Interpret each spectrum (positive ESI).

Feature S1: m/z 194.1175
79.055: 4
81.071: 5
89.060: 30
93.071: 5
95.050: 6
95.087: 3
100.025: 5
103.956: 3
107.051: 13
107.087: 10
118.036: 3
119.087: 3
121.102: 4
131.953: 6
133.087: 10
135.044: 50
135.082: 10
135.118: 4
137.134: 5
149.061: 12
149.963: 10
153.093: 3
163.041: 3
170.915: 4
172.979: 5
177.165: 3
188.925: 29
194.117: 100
Ion formula C11H16NO2+; adduct and structure open. tR 0.2 min.

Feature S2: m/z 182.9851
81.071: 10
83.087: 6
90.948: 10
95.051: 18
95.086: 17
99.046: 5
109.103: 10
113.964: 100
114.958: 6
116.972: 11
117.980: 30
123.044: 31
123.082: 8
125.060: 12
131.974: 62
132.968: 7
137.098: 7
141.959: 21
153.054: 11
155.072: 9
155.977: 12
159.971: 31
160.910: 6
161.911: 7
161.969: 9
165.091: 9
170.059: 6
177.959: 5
Probably not a sample metabolite as such: iron adduct ion, FeC5H7N2O2+. tR 0.1 min.

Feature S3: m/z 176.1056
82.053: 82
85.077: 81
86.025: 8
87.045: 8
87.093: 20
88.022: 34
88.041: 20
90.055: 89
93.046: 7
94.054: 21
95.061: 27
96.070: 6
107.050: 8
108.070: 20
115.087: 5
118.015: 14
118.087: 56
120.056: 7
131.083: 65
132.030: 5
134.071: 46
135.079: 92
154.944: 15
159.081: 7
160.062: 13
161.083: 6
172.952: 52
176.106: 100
Mass differences fit CH3NO to 131.083. Fragments with one fitting formula: 134.071 C7H8N3+. tR 0.1 min.

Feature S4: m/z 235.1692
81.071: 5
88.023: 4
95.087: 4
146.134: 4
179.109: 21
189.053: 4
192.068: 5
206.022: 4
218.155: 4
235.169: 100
Best ion formula, uncertain: C15H23O2+. tR 0.3 min.

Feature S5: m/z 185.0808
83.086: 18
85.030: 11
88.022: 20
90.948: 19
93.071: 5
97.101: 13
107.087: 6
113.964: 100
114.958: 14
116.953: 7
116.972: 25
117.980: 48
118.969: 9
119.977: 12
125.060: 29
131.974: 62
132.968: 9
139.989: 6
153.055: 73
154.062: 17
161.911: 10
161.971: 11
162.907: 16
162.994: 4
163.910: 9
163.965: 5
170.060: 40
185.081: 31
Ion C9H13O4+, likely [M+H]+ of C9H12O4; structure open. Much of the strong signal is not assigned to this ion. tR 0.1 min.

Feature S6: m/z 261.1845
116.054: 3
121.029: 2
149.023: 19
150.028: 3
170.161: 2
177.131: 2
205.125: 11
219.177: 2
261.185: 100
Best ion formula, uncertain: C17H25O2+. The call may need more than this one scan. tR 0.2 min.

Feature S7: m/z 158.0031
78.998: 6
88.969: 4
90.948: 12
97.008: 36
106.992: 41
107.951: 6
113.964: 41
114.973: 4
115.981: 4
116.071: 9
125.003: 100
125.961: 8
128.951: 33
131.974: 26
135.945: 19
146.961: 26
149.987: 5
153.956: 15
Reads as inorganic or metal-containing ion. A better scan would help confirm this. tR 0.2 min.

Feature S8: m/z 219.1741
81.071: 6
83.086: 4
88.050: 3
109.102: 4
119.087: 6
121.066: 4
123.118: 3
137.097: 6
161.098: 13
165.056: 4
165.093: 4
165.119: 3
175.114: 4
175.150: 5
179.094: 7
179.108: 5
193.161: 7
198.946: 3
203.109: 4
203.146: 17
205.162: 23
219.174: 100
Best ion formula, uncertain: C15H23O+. tR 0.3 min.

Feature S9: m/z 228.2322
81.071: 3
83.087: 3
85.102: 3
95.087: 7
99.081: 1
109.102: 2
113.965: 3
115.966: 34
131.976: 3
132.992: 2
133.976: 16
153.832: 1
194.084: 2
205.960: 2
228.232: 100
Best ion formula, uncertain: C14H30NO+. The call may need more than this one scan. tR 0.1 min.

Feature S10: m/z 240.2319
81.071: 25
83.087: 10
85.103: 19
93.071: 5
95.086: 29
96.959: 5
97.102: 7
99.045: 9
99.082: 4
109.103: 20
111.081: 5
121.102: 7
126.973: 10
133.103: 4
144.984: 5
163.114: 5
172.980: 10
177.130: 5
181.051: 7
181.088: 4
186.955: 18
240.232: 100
Best ion formula, uncertain: C15H30NO+. tR 0.1 min.

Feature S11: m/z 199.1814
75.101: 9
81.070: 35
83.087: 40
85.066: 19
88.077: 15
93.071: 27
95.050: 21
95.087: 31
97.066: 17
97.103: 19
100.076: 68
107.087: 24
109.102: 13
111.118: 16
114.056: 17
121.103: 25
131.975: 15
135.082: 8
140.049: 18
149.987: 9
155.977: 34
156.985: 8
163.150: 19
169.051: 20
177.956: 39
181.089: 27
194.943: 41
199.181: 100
Best ion formula, uncertain: C11H23N2O+. The call may need more than this one scan. tR 0.2 min.

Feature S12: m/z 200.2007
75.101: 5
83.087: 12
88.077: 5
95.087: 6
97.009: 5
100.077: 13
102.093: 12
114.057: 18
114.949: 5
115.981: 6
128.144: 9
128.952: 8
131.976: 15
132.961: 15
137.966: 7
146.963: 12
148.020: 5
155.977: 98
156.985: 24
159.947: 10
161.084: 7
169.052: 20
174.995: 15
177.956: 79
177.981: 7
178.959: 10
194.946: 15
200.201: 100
Ion formula C12H26NO+; adduct and structure open. Much of the strong signal is not assigned to this ion. tR 0.2 min.

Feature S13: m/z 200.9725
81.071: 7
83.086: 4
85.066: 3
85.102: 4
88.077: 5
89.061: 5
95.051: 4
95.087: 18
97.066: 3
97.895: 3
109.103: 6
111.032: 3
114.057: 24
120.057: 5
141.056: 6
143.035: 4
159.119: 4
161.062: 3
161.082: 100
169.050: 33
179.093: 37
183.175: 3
Reads as inorganic or metal-containing ion. A better scan would help confirm this. tR 0.2 min.

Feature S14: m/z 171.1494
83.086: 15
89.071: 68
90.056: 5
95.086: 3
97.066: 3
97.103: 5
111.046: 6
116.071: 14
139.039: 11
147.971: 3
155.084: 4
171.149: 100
Ion C9H19N2O+, likely [M+H]+ of C9H18N2O; structure open. tR 0.1 min.
Ranked candidates for C9H18N2O [M+H]+: 3-Cyclohexyl-1,1-dimethylurea, CN(C)C(=O)NC1CCCCC1 24%; 1-Cyclohexyl-3-ethylurea, CCNC(=O)NC1CCCCC1 5%; something else 71%
Peak assignments: 171.149 = C9H19N2O+ precursor; 95.086 = C7H11+ (loss of C2H8N2O); 89.071 = C3H9N2O+ (loss of C6H10); 83.086 = C6H11+ (loss of C3H8N2O)

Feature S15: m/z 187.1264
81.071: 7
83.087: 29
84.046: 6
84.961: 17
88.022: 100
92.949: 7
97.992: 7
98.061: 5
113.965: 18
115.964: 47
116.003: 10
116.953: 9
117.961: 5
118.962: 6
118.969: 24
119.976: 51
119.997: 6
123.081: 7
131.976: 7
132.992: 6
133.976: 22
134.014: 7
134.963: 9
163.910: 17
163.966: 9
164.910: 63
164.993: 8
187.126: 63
Best ion formula, uncertain: C9H19N2S+. Much of the strong signal is not assigned to this ion. tR 0.2 min.

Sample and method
Organism or sample type: Homo sapiens
Instrument: Q Exactive
Preparation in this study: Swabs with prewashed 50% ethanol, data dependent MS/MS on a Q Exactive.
Extract: 50% ethanol swab
Material: skin or object surface swab
Title: MS Group 4 Person 4.1 through 4.4
